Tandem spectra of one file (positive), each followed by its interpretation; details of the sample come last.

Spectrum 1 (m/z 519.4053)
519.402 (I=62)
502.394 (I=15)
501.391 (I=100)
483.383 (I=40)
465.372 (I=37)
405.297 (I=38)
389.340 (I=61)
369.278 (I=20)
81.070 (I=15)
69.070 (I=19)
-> Ion formula probably C32H55O5+.

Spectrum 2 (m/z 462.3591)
223.169 (I=91) <C14H23O2+>
221.153 (I=42) <C14H21O2+>
205.159 (I=97) <C14H21O+>
187.148 (I=51) <C14H19+>
163.148 (I=100) <C12H19+>
161.132 (I=51) <C12H17+>
149.096 (I=43) <C10H13O+>
135.080 (I=43) <C9H11O+>
121.102 (I=40)
95.085 (I=40) <C7H11+>
-> Ion formula probably C28H48NO4+. Confidence 0.88.

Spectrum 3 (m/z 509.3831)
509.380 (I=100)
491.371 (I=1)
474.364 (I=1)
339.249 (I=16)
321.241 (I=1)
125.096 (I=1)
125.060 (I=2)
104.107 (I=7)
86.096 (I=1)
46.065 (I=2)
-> Composition C28H54NaO6+; not identified further. This ion alone may not settle the call.

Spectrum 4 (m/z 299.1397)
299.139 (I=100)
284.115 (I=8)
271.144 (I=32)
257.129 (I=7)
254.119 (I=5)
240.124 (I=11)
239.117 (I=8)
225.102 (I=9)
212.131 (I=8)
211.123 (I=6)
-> Mass differences fit CO to 271.144, C2H2O to 257.129, C2H4O2 to 239.117. Formula: undetermined. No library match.

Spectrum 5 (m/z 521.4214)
521.418 (I=31) <C32H57O5+ precursor>
503.408 (I=20) <C32H55O4+ loss of H2O>
184.072 (I=14)
137.059 (I=100) <C8H9O2+>
127.075 (I=21) <C7H11O2+>
109.065 (I=19) <C7H9O+>
104.107 (I=13)
97.101 (I=10) <C7H13+>
83.086 (I=11) <C6H11+>
81.070 (I=22) <C6H9+>
-> Ion formula probably C32H57O5+. This spectrum alone may not be enough to confirm it. Confidence 0.67.

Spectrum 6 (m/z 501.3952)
501.393 (I=100) <C32H53O4+ precursor>
483.383 (I=9) <C32H51O3+ loss of H2O>
465.372 (I=31) <C32H49O2+ loss of 2 H2O>
447.361 (I=9) <C32H47O+ loss of 3 H2O>
367.264 (I=4)
279.103 (I=8)
277.088 (I=6)
261.185 (I=6) <C17H25O2+>
243.173 (I=4) <C17H23O+>
81.070 (I=4) <C6H9+>
-> Ion formula probably C32H53O4+. Confidence 0.69.

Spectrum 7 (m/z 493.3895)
475.378 (I=94) <C30H51O4+ loss of H2O>
457.365 (I=100)
439.356 (I=88) <C30H47O2+ loss of 3 H2O>
391.357 (I=45) <C26H47O2+>
317.248 (I=49)
123.117 (I=60) <C9H15+>
97.100 (I=52) <C7H13+>
95.085 (I=59) <C7H11+>
81.070 (I=77) <C6H9+>
69.070 (I=52) <C5H9+>
-> Ion formula probably C30H53O5+. Confidence 0.82.

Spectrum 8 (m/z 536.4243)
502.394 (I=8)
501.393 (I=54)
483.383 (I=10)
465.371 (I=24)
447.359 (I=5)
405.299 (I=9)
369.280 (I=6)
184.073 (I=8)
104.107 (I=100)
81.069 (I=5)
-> Small ions: 104.107 C5H14NO+, 81.069 C6H9+. Often a marker: 104.107 (choline); isomers are possible. Formula: undetermined. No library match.

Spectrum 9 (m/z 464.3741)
429.335 (I=66) <C28H45O3+ loss of H2O + NH3>
411.325 (I=57) <C28H43O2+ loss of 2 H2O + NH3>
401.340 (I=100) <C27H45O2+ loss of CH5NO2>
383.328 (I=52)
240.165 (I=31)
239.161 (I=47)
201.164 (I=13) <C15H21+>
161.132 (I=31) <C12H17+>
133.100 (I=18)
81.069 (I=15) <C6H9+>
-> Likely formula C28H46O4 ([M+NH4]+, ion C28H50NO4+). Confidence 0.74.

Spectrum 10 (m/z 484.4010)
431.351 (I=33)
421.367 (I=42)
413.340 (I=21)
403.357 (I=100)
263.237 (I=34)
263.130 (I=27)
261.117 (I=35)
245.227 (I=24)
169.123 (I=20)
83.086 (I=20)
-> Formula: undetermined. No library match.

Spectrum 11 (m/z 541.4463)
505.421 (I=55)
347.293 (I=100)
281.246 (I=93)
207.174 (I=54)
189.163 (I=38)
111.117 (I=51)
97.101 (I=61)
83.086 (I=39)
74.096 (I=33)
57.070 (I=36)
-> Small ions: 111.117 C8H15+, 97.101 C7H13+, 83.086 C6H11+, 74.096 C4H12N+, 57.070 C4H9+. Formula: undetermined. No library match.

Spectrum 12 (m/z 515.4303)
281.247 (I=40) <C18H33O2+>
263.236 (I=32) <C18H31O+>
245.225 (I=22) <C18H29+>
199.169 (I=65) <C12H23O2+>
181.158 (I=100) <C12H21O+>
163.148 (I=63) <C12H19+>
97.101 (I=17) <C7H13+>
83.086 (I=24) <C6H11+>
81.070 (I=16) <C6H9+>
71.085 (I=14) <C5H11+>
-> Ion formula probably C30H59O6+. Confidence 0.65.

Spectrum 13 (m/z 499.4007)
445.365 (I=49)
281.246 (I=76) <C18H33O2+>
263.236 (I=96) <C18H31O+>
245.226 (I=85) <C18H29+>
183.137 (I=100) <C11H19O2+>
147.117 (I=72) <C11H15+>
141.128 (I=57) <C9H17O+>
123.116 (I=89) <C9H15+>
111.117 (I=67) <C8H15+>
83.086 (I=68) <C6H11+>
-> Likely formula C29H54O6 ([M+H]+, ion C29H55O6+). Confidence 0.71.

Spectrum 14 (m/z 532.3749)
532.372 (I=60) <C26H56NNaO6P+ precursor>
474.302 (I=8)
473.299 (I=100) <C23H47NaO6P+ loss of C3H9N>
254.145 (I=4)
253.142 (I=9)
104.107 (I=79) <C5H14NO+>
86.096 (I=14) <C5H12N+>
-> Likely the lipid LPC O-18:0 (C26H56NO6P, [M+Na]+). Confidence 0.84.

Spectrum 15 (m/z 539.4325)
521.419 (I=46) <C32H57O5+ loss of H2O>
503.408 (I=84) <C32H55O4+ loss of 2 H2O>
467.388 (I=30) <C32H51O2+ loss of H8O4>
391.356 (I=100) <C26H47O2+>
223.169 (I=28) <C14H23O2+>
129.054 (I=27) <C6H9O3+>
111.116 (I=29) <C8H15+>
111.044 (I=44) <C6H7O2+>
97.101 (I=33) <C7H13+>
83.085 (I=28) <C6H11+>
-> Likely formula C32H58O6 ([M+H]+, ion C32H59O6+). This scan alone may not settle the call. Confidence 0.77.

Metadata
Source: Homo sapiens
MS platform: 6545 Q-TOF LC/MS
Sample metadata: dose: 15 uL injection
Project: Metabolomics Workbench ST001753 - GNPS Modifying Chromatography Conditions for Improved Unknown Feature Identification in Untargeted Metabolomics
Tags: GNPS
